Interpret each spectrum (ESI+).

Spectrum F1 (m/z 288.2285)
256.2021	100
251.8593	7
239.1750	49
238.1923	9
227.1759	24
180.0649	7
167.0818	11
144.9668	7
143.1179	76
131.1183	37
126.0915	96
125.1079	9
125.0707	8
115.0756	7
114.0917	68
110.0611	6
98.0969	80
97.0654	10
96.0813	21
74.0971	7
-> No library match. Formula: undetermined. Neutral losses: CH4O to 256.2021. Low-mass fragments fit 131.1183 C6H15N2O+, 126.0915 C7H12NO+, 125.1079 C7H13N2+, 115.0756 C6H11O2+, 114.0917 C6H12NO+, 98.0969 C6H12N+, 97.0654 C6H9O+, 96.0813 C6H10N+, 74.0971 C4H12N+. RT = 1.2 min

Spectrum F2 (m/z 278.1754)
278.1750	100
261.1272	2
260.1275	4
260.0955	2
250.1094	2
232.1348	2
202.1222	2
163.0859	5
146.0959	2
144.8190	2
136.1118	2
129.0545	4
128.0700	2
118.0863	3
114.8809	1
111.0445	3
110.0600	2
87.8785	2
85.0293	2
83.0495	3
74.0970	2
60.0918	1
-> Best ion formula, uncertain: C16H24NO3+. A better scan would help confirm this. RT = 1.2 min

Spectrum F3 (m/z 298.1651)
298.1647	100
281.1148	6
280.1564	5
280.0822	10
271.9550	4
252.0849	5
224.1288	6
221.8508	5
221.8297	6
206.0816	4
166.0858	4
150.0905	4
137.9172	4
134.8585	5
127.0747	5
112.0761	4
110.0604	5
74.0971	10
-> Ion formula C15H24NO5+; adduct and structure open. Another ion of the same compound would help confirm this. RT = 1.3 min

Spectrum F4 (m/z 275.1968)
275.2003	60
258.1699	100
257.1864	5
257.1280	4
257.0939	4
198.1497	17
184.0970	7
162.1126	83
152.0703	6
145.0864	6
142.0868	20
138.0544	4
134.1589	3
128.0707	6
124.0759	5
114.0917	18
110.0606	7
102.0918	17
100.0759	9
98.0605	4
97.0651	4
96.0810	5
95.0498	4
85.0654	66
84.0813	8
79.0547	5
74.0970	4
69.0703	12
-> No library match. Formula: undetermined. Neutral losses: NH3 to 258.1699. Low-mass fragments fit 162.1126 C7H16NO3+, 145.0864 C7H13O3+, 142.0868 C7H12NO2+, 128.0707 C6H10NO2+, 114.0917 C6H12NO+, 102.0918 C5H12NO+, 100.0759 C5H10NO+, 85.0654 C5H9O+, 84.0813 C5H10N+, 69.0703 C5H9+. RT = 1.3 min

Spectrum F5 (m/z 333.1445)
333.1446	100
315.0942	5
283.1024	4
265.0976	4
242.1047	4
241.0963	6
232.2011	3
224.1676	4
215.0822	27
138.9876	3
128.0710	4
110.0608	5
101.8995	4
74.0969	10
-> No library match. Candidate ion formulas, none certain: C17H21N2O5+ 0.62. The first would be C17H20N2O5 as [M+H]+. Assuming C17H21N2O5+: peaks explained: 265.0976 C16H13N2O2+, 215.0822 C12H11N2O2+, 128.0710 C6H10NO2+, 110.0608 C6H8NO+, 74.0969 C4H12N+. RT = 1.3 min

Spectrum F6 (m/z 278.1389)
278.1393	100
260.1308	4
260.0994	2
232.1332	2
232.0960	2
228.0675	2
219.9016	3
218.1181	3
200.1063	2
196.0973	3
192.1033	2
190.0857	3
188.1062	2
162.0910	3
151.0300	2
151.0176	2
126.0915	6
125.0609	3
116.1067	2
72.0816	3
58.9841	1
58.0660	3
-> Best ion formula, uncertain: C15H20NO4+. RT = 1.3 min.
Peak assignments: 58.0660 C3H8N+ | 72.0816 C4H10N+ | 116.1067 C6H14NO+ | 125.0609 C7H9O2+ | 126.0915 C7H12NO+ | 162.0910 C10H12NO+ | 192.1033 C11H14NO2+ (loss of C4H6O2) | 196.0973 C10H14NO3+ (loss of C5H6O) | 218.1181 C13H16NO2+ (loss of C2H4O2) | 232.1332 C14H18NO2+ (loss of CH2O2) | 278.1393 C15H20NO4+ (precursor)

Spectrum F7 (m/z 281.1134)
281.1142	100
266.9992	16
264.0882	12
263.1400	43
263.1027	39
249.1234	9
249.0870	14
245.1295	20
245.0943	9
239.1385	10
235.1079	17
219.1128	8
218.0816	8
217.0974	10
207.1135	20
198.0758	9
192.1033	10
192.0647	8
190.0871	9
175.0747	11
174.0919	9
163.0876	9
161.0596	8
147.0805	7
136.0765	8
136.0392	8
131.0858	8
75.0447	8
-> Ion formula C13H17N2O5+; adduct and structure open. A better scan would help confirm this. RT = 1.3 min.
Peak assignments: 75.0447 C3H7O2+ | 131.0858 C10H11+ | 136.0392 C7H6NO2+ | 136.0765 C8H10NO+ | 147.0805 C10H11O+ | 161.0596 C10H9O2+ | 163.0876 C9H11N2O+ | 174.0919 C11H12NO+ | 190.0871 C11H12NO2+ (loss of C2H5NO3) | 192.1033 C11H14NO2+ (loss of C2H3NO3) | 207.1135 C11H15N2O2+ (loss of C2H2O3) | 217.0974 C12H13N2O2+ (loss of CH2O2 + H2O) | 218.0816 C12H12NO3+ (loss of CH5NO2) | 219.1128 C12H15N2O2+ (loss of CH2O3) | 235.1079 C12H15N2O3+ (loss of CH2O2) | 249.0870 C12H13N2O4+ (loss of CH4O) | 263.1027 C13H15N2O4+ (loss of H2O) | 264.0882 C13H14NO5+ (loss of NH3) | 281.1142 C13H17N2O5+ (precursor)

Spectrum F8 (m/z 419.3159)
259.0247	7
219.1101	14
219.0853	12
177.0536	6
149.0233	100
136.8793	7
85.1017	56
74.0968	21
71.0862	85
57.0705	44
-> C26H43O4+; most likely C26H42O4 as [M+H]+. No structure assigned. Class: Benzene and substituted derivatives. RT = 1.4 min.
Possible structures for C26H42O4 [M+H]+ (probability): 30% Diisononyl phthalate, CC(C)CCCCCCOC(=O)c1ccccc1C(=O)OCCCCCCC(C)C | 5% Bis(3,5,5-trimethylhexyl) phthalate, CC(CCOC(=O)c1ccccc1C(=O)OCCC(C)CC(C)(C)C)CC(C)(C)C | 3% bis(2,4-dimethylheptyl) benzene-1,2-dicarboxylate, CCCC(C)CC(C)COC(=O)c1ccccc1C(=O)OCC(C)CC(C)CCC | 62% not listed
Peak assignments: 57.0705 C4H9+ | 71.0862 C5H11+ | 85.1017 C6H13+ | 149.0233 C8H5O3+

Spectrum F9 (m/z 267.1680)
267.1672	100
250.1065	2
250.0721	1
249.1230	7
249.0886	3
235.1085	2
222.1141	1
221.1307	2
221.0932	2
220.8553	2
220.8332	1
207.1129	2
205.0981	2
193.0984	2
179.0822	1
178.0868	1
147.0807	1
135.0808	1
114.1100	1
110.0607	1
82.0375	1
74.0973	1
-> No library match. Formula: undetermined. RT = 1.4 min

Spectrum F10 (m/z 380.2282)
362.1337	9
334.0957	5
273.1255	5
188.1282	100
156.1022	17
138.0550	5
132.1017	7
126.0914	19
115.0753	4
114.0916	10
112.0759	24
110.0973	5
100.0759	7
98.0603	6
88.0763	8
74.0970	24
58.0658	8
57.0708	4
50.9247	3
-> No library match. Formula: undetermined. Low-mass fragments fit 156.1022 C8H14NO2+, 126.0914 C7H12NO+, 114.0916 C6H12NO+, 112.0759 C6H10NO+, 100.0759 C5H10NO+, 98.0603 C5H8NO+, 88.0763 C4H10NO+, 74.0970 C4H12N+, 58.0658 C3H8N+. RT = 1.4 min

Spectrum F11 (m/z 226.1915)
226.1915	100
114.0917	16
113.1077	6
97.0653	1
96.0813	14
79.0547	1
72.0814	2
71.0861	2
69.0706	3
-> C12H24N3O+; most likely C12H23N3O as [M+H]+. No structure assigned. RT = 1.4 min.
Peak assignments: 69.0706 C5H9+ | 71.0861 C5H11+ | 72.0814 C4H10N+ | 96.0813 C6H10N+ | 97.0653 C6H9O+ | 113.1077 C6H13N2+ | 114.0917 C6H12NO+ | 226.1915 C12H24N3O+ (precursor)

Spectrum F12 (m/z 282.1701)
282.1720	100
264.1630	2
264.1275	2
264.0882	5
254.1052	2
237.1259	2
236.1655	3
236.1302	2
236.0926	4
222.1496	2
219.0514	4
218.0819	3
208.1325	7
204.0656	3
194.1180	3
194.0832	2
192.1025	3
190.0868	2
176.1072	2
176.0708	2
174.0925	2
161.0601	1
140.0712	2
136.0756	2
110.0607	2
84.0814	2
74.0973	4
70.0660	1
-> C15H24NO4+; most likely C15H23NO4 as [M+H]+. No structure assigned. RT = 1.5 min

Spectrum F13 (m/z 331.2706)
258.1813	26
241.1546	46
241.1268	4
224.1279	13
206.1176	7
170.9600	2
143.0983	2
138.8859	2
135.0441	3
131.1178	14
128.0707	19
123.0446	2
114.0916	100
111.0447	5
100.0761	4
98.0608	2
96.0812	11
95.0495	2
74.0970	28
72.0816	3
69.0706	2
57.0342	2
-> Best ion formula, uncertain: C16H35N4O3+. Another ion of the same compound would help confirm this. RT = 1.6 min.
Peak assignments: 74.0970 C4H12N+ | 96.0812 C6H10N+ | 100.0761 C5H10NO+ | 111.0447 C6H7O2+ | 114.0916 C6H12NO+ | 128.0707 C6H10NO2+ | 131.1178 C6H15N2O+ | 258.1813 C12H24N3O3+ (loss of C4H11N)

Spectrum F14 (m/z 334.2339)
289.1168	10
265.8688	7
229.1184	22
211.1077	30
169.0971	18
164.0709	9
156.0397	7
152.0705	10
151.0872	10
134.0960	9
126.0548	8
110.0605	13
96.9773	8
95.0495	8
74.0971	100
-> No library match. Candidate ion formulas, none certain: C15H32N3O5+ 0.18. Low-mass fragments fit 110.0605 C6H8NO+, 95.0495 C6H7O+, 74.0971 C4H12N+. RT = 1.6 min

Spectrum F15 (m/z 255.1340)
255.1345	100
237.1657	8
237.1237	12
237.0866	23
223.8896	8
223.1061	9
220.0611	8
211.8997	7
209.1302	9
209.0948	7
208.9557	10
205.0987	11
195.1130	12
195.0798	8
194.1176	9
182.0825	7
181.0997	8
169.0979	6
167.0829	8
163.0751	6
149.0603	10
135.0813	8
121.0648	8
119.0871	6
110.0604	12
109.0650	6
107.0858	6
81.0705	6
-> Best ion formula, uncertain: C12H19N2O4+. RT = 1.6 min.
Peak assignments: 81.0705 C6H9+ | 107.0858 C8H11+ | 109.0650 C7H9O+ | 110.0604 C6H8NO+ | 121.0648 C8H9O+ | 135.0813 C9H11O+ | 149.0603 C9H9O2+ | 163.0751 C10H11O2+ (loss of C2H8N2O2) | 167.0829 C8H11N2O2+ (loss of C4H8O2) | 169.0979 C8H13N2O2+ (loss of C4H6O2) | 182.0825 C9H12NO3+ (loss of C3H7NO) | 194.1176 C11H16NO2+ (loss of CH3NO2) | 195.1130 C10H15N2O2+ (loss of C2H4O2) | 205.0987 C11H13N2O2+ (loss of CH6O2) | 209.1302 C11H17N2O2+ (loss of CH2O2) | 237.1237 C12H17N2O3+ (loss of H2O) | 255.1345 C12H19N2O4+ (precursor)

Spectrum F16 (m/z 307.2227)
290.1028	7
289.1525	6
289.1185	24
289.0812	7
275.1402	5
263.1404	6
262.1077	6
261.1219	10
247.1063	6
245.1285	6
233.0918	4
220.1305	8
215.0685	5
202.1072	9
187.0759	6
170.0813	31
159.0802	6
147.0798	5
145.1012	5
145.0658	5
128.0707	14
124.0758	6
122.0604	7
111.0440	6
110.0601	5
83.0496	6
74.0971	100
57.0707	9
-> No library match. Formula: undetermined. Low-mass fragments fit 83.0496 C5H7O+, 74.0971 C4H12N+. RT = 1.7 min

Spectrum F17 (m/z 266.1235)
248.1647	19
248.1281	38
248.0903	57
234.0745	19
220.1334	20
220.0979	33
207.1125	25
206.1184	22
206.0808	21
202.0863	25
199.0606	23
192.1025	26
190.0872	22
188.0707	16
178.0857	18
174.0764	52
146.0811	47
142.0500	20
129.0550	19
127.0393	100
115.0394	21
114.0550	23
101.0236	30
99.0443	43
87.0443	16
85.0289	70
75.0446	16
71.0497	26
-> Best ion formula, uncertain: C10H20NO7+. The call may need more than this one scan. RT = 1.7 min.
Peak assignments: 71.0497 C4H7O+ | 75.0446 C3H7O2+ | 85.0289 C4H5O2+ | 87.0443 C4H7O2+ | 99.0443 C5H7O2+ | 101.0236 C4H5O3+ | 115.0394 C5H7O3+ | 127.0393 C6H7O3+ | 129.0550 C6H9O3+ | 174.0764 C7H12NO4+ (loss of C3H8O3) | 199.0606 C9H11O5+ (loss of CH9NO2)

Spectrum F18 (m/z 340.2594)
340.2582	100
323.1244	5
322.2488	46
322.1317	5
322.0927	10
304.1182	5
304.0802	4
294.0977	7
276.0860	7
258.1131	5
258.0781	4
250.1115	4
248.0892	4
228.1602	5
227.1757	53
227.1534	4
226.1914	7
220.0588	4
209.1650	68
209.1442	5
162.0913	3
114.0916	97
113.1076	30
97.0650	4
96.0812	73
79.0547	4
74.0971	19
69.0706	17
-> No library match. Formula: undetermined. Neutral losses: H2O to 322.2488. Low-mass fragments fit 114.0916 C6H12NO+, 113.1076 C6H13N2+, 96.0812 C6H10N+, 74.0971 C4H12N+. RT = 1.7 min

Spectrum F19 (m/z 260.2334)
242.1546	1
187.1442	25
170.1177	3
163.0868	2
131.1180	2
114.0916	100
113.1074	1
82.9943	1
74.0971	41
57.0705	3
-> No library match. Candidate ion formulas, none certain: C13H30N3O2+ 0.60. The first would be C13H29N3O2 as [M+H]+. Assuming C13H30N3O2+: peaks explained: 187.1442 C9H19N2O2+, 114.0916 C6H12NO+, 74.0971 C4H12N+. RT = 1.7 min

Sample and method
Source given for the study: environmental samples
Mass spectrometer: Q Exactive HF
Preparation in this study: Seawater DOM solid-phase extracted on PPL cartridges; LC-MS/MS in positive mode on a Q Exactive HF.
Method: LC-MS/MS positive mode, Q Exactive HF
Extract: PPL solid-phase extraction
Setting: ocean cast 43
Material: seawater dissolved organic matter
Dataset: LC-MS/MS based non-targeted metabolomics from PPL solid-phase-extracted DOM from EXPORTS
